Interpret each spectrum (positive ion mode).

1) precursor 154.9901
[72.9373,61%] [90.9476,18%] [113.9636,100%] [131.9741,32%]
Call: Reads as inorganic or metal-containing ion. RT = 83 s

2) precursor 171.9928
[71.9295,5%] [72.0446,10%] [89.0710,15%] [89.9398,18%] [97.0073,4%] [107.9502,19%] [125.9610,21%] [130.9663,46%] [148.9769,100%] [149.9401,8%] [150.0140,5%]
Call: Reads as inorganic or metal-containing ion. RT = 91 s

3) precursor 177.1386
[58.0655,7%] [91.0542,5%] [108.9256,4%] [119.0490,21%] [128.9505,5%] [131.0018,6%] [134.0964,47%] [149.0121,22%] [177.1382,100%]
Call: C11H17N2+; most likely C11H16N2 as [M+H]+. No structure assigned. RT = 86 s.
Peak formulas, by exact mass: m/z 58.0655 C3H8N+; m/z 91.0542 C7H7+; m/z 134.0964 C9H12N+; m/z 177.1382 precursor
Chance of each structure for C11H16N2 [M+H]+: 1-methyl-3-phenylpiperazine, CN1CCNC(c2ccccc2)C1 (7%); 1-(3-Methylphenyl)piperazine, Cc1cccc(N2CCNCC2)c1 (5%); not listed (88%)

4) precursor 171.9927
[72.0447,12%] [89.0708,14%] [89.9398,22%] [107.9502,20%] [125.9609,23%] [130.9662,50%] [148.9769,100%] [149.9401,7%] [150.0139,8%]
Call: Reads as inorganic or metal-containing ion. RT = 72 s

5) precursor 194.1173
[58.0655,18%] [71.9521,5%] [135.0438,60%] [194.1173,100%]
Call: [M]+ of C11H16NO2; a weak lead is (4-carboxyphenyl)methyl-trimethylazanium, C[N+](C)(C)Cc1ccc(C(=O)O)cc1 or something close to it. RT = 91 s.
Peak formulas, by exact mass: m/z 58.0655 C3H8N+; m/z 135.0438 C8H7O2+; m/z 194.1173 precursor
Chance of each structure for C11H16NO2 [M]+: (4-carboxyphenyl)methyl-trimethylazanium, C[N+](C)(C)Cc1ccc(C(=O)O)cc1 (35%); (3-carboxyphenyl)methyl-trimethylazanium, C[N+](C)(C)Cc1cccc(C(=O)O)c1 (6%); not listed (59%)

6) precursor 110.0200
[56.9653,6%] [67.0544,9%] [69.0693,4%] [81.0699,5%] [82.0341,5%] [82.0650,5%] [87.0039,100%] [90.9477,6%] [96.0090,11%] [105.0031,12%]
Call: Probably not a sample metabolite as such: magnesium adduct ion, MgC2H4N3O+. This scan alone may not settle the call. RT = 63 s

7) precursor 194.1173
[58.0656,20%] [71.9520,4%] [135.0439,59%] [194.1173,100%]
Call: [M]+ of C11H16NO2; a weak lead is (4-carboxyphenyl)methyl-trimethylazanium, C[N+](C)(C)Cc1ccc(C(=O)O)cc1 or something close to it. RT = 81 s.
Peak formulas, by exact mass: m/z 58.0656 C3H8N+; m/z 135.0439 C8H7O2+; m/z 194.1173 precursor
Chance of each structure for C11H16NO2 [M]+: (4-carboxyphenyl)methyl-trimethylazanium, C[N+](C)(C)Cc1ccc(C(=O)O)cc1 (35%); (3-carboxyphenyl)methyl-trimethylazanium, C[N+](C)(C)Cc1cccc(C(=O)O)c1 (6%); not listed (59%)

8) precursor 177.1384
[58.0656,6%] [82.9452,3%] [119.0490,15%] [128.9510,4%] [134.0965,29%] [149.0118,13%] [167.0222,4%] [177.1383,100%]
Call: C11H17N2+; most likely C11H16N2 as [M+H]+. No structure assigned. RT = 66 s

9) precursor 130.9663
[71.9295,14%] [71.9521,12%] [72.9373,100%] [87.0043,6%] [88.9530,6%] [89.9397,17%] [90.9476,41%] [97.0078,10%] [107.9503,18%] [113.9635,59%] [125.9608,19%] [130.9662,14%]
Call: Reads as inorganic or metal-containing ion. RT = 70 s

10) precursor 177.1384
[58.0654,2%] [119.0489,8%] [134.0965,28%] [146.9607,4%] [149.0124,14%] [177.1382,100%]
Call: C11H17N2+; most likely C11H16N2 as [M+H]+. No structure assigned. RT = 97 s.
Peak formulas, by exact mass: m/z 58.0654 C3H8N+; m/z 134.0965 C9H12N+; m/z 177.1382 precursor
Chance of each structure for C11H16N2 [M+H]+: 1-methyl-3-phenylpiperazine, CN1CCNC(c2ccccc2)C1 (7%); 1-(3-Methylphenyl)piperazine, Cc1cccc(N2CCNCC2)c1 (5%); not listed (88%)

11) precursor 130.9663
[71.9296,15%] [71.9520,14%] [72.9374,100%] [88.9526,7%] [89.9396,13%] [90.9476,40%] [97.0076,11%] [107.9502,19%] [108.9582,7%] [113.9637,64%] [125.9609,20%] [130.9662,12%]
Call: Reads as inorganic or metal-containing ion. RT = 90 s

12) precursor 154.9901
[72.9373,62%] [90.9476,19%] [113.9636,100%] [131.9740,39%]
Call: Reads as inorganic or metal-containing ion. RT = 62 s

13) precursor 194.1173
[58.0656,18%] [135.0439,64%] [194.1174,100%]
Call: [M]+ of C11H16NO2; a weak lead is (4-carboxyphenyl)methyl-trimethylazanium, C[N+](C)(C)Cc1ccc(C(=O)O)cc1 or something close to it. RT = 60 s.
Peak formulas, by exact mass: m/z 58.0656 C3H8N+; m/z 135.0439 C8H7O2+; m/z 194.1174 precursor
Chance of each structure for C11H16NO2 [M]+: (4-carboxyphenyl)methyl-trimethylazanium, C[N+](C)(C)Cc1ccc(C(=O)O)cc1 (35%); (3-carboxyphenyl)methyl-trimethylazanium, C[N+](C)(C)Cc1cccc(C(=O)O)c1 (6%); not listed (59%)

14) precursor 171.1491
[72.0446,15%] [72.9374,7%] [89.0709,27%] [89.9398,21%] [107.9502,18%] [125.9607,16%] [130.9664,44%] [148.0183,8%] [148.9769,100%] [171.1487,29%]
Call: Best ion formula, uncertain: C9H19N2O+. Some main peaks are unassigned, so the spectrum may be mixed. RT = 82 s

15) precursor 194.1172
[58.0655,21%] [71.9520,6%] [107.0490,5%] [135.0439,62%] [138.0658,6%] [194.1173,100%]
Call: [M]+ of C11H16NO2; a weak lead is (4-carboxyphenyl)methyl-trimethylazanium, C[N+](C)(C)Cc1ccc(C(=O)O)cc1 or something close to it. RT = 71 s.
Peak formulas, by exact mass: m/z 58.0655 C3H8N+; m/z 107.0490 C7H7O+; m/z 135.0439 C8H7O2+; m/z 194.1173 precursor
Chance of each structure for C11H16NO2 [M]+: (4-carboxyphenyl)methyl-trimethylazanium, C[N+](C)(C)Cc1ccc(C(=O)O)cc1 (35%); (3-carboxyphenyl)methyl-trimethylazanium, C[N+](C)(C)Cc1cccc(C(=O)O)c1 (6%); not listed (59%)

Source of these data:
Mass spectrometer: Q Exactive
Sample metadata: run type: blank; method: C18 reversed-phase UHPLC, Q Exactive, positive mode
Project: SEED - Rat Cecum
